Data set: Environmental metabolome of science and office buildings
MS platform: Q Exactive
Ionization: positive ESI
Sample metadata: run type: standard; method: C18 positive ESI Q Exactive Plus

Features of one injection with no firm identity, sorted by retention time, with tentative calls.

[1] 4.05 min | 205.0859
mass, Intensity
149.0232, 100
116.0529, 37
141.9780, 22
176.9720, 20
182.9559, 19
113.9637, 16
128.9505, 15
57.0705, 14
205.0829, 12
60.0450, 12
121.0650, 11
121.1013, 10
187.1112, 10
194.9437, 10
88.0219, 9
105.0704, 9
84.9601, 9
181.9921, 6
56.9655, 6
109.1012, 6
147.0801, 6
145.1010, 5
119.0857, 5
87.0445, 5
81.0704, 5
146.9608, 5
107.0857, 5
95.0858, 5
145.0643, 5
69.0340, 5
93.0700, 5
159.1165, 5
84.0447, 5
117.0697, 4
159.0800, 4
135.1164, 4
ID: Ion formula probably C12H13O3+. May be an in-source fragment.

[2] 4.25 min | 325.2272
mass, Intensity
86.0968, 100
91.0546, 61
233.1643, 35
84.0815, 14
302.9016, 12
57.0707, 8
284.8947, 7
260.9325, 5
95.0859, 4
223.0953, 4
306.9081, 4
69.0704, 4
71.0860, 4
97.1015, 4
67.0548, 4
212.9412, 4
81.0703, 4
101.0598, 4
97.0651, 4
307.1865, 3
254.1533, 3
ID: Likely Denatonium, CC[N+](CC)(CC(=O)Nc1c(C)cccc1C)Cc1ccccc1 (C21H29N2O, [M]+). Confidence 0.88.
Assigned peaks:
233.1643: C14H21N2O+ (loss of C7H8)
97.1015: C7H13+
95.0859: C7H11+
91.0546: C7H7+ benzyl/tropylium
86.0968: C5H12N+
84.0815: C5H10N+
71.0860: C5H11+
69.0704: C5H9+
57.0707: C4H9+
Structure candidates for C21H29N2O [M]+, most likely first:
Denatonium, CC[N+](CC)(CC(=O)Nc1c(C)cccc1C)Cc1ccccc1, p=0.88
not listed, p=0.12

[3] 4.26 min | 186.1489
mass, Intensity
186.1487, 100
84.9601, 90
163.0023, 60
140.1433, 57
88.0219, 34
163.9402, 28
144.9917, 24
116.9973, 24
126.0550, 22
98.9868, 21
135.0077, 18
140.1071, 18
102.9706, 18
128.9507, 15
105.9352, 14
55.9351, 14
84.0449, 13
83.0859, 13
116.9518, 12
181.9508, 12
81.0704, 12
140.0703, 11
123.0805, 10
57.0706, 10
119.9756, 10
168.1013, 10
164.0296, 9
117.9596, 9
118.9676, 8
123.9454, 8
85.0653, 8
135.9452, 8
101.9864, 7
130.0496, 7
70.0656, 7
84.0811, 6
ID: C10H20NO2+; most likely C10H19NO2 as [M+H]+. No structure assigned. Much of the strong signal is not assigned to this ion.

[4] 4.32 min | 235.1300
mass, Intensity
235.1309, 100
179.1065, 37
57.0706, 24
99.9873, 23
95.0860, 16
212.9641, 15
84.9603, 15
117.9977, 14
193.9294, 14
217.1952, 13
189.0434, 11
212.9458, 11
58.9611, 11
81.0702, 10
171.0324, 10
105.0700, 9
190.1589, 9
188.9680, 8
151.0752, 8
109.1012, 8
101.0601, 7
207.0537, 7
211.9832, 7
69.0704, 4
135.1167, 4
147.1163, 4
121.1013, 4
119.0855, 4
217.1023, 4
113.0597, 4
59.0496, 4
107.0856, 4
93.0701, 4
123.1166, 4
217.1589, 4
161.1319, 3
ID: Ion formula probably C12H20NaO3+. The call may need more than this one scan.

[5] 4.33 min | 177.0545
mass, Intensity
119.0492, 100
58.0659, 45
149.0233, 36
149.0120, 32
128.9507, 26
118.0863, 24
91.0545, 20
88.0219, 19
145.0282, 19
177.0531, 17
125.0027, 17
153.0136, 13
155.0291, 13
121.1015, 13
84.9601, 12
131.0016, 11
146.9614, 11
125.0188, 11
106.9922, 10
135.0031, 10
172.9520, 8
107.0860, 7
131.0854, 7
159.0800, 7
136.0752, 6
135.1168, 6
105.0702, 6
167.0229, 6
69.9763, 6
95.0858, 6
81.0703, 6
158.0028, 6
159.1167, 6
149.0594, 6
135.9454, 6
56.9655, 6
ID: Composition C10H9O3+; not identified further.

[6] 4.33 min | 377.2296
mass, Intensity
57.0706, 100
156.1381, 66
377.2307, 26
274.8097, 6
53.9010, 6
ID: Ion formula probably C20H34NaO5+. Another ion of the same compound would help confirm this. Confidence 0.62.
Assigned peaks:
377.2307: C20H34NaO5+ precursor
57.0706: C4H9+

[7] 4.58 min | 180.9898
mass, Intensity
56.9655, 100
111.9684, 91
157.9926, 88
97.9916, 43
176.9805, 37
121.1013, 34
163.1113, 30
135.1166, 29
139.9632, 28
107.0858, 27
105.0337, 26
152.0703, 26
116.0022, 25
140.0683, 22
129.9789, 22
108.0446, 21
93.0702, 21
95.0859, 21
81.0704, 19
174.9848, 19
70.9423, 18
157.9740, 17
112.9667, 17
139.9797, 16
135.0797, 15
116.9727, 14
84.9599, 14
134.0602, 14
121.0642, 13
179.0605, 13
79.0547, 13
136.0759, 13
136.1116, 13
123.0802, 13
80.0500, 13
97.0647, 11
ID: Likely calcium adduct ion: CaC3H6N2O3Na+. Confidence 0.51.

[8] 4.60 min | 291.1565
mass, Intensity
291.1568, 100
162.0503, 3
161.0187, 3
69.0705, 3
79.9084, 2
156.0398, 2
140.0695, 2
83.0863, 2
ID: Composition C15H24NaO4+; not identified further. Another ion of the same compound would help confirm this.

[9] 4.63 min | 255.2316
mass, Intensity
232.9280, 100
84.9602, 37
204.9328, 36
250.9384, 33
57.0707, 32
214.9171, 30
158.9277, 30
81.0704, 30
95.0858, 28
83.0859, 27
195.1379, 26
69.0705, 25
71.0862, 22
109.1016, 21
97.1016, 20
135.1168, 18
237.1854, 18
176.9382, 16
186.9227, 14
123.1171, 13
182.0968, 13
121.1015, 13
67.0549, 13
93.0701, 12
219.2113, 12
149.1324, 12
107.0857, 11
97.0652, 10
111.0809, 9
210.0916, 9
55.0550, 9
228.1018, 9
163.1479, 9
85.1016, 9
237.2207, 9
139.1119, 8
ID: Composition C16H31O2+; not identified further. Much of the strong signal is not assigned to this ion.

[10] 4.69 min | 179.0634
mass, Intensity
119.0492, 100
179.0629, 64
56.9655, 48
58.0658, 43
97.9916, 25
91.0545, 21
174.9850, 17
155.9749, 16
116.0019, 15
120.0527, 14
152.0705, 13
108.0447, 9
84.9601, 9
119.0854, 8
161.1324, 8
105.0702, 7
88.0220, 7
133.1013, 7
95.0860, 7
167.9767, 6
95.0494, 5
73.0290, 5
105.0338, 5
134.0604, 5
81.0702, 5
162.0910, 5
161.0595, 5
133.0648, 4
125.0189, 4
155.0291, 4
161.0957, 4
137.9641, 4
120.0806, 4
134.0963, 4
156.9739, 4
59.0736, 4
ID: Ion formula probably C9H11N2S+. The call may need more than this one scan.

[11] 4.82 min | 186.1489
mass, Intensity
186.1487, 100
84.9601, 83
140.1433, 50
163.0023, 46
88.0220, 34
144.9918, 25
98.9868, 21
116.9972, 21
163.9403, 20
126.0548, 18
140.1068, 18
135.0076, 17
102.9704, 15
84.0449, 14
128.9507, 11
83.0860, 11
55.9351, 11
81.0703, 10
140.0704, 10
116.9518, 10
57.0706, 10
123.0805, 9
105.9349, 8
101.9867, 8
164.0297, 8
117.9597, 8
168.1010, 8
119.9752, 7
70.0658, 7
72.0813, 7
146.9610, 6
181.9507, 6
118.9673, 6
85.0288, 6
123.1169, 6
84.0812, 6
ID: C10H20NO2+; most likely C10H19NO2 as [M+H]+. No structure assigned. Much of the strong signal is not assigned to this ion.

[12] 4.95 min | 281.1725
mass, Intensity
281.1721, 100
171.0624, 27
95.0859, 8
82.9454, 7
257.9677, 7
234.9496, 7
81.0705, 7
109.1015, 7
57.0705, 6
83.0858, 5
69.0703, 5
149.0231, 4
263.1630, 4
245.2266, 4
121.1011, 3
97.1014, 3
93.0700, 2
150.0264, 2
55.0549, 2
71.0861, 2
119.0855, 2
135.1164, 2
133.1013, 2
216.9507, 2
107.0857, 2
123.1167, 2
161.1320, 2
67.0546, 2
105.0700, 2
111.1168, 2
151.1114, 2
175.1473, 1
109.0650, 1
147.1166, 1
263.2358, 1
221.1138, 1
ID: C14H26NaO4+; most likely C14H26O4 as [M+Na]+. No structure assigned. Confidence 0.78.
Assigned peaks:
281.1721: C14H26NaO4+ precursor
263.1630: C14H24NaO3+ (loss of H2O)
171.0624: C6H12NaO4+
161.1320: C12H17+
151.1114: C10H15O+
147.1166: C11H15+
135.1164: C10H15+
133.1013: C10H13+
123.1167: C9H15+
121.1011: C9H13+
119.0855: C9H11+
111.1168: C8H15+
109.1015: C8H13+
109.0650: C7H9O+
107.0857: C8H11+
105.0700: C8H9+
97.1014: C7H13+
95.0859: C7H11+
93.0700: C7H9+
83.0858: C6H11+
81.0705: C6H9+
71.0861: C5H11+
69.0703: C5H9+
67.0546: C5H7+
57.0705: C4H9+
55.0549: C4H7+

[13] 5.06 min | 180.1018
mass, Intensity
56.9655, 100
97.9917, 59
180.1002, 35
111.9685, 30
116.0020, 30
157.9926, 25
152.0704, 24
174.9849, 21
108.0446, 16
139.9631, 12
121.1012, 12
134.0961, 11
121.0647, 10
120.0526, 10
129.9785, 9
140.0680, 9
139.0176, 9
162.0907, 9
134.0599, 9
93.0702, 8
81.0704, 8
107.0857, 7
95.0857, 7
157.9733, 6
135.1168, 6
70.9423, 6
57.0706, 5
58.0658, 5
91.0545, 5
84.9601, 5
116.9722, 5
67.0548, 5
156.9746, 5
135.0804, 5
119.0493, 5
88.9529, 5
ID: C10H14NO2+; most likely C10H13NO2 as [M+H]+. No structure assigned. Much of the strong signal is not assigned to this ion.

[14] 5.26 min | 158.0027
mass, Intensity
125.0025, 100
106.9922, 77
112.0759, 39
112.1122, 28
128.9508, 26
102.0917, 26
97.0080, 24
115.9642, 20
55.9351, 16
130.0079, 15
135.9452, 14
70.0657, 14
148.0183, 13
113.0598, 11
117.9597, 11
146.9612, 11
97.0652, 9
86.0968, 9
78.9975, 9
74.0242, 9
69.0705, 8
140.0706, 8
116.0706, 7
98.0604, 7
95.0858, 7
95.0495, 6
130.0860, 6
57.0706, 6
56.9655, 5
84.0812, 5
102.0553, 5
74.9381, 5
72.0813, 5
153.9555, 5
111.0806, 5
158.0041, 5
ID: Losses from the precursor: CO to 130.0079. Formula: undetermined. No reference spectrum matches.

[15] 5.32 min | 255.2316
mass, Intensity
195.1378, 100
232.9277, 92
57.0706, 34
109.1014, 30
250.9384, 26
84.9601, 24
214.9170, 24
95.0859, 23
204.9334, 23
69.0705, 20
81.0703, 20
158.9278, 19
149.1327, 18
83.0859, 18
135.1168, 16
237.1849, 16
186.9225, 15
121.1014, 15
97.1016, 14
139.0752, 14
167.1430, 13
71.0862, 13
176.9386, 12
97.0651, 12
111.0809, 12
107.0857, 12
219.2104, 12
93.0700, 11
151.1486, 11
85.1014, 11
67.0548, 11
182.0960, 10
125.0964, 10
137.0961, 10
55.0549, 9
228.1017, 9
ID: Composition C16H31O2+; not identified further. Much of the strong signal is not assigned to this ion.

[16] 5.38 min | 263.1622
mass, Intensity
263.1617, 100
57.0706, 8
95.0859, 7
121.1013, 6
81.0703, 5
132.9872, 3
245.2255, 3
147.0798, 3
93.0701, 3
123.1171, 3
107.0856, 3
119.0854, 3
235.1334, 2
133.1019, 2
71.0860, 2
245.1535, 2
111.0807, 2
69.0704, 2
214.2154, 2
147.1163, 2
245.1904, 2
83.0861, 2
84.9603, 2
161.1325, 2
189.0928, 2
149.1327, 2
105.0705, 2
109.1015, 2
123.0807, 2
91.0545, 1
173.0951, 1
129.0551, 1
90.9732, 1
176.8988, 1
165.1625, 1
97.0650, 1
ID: Ion formula probably C14H24NaO3+. Another ion of the same compound would help confirm this. Confidence 0.82.
Assigned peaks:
263.1617: C14H24NaO3+ precursor
161.1325: C12H17+
149.1327: C11H17+
147.1163: C11H15+
133.1019: C10H13+
129.0551: C6H9O3+
123.1171: C9H15+
123.0807: C8H11O+
121.1013: C9H13+
119.0854: C9H11+
111.0807: C7H11O+
109.1015: C8H13+
107.0856: C8H11+
105.0705: C8H9+
97.0650: C6H9O+
95.0859: C7H11+
93.0701: C7H9+
91.0545: C7H7+
83.0861: C6H11+
81.0703: C6H9+
71.0860: C5H11+
69.0704: C5H9+
57.0706: C4H9+
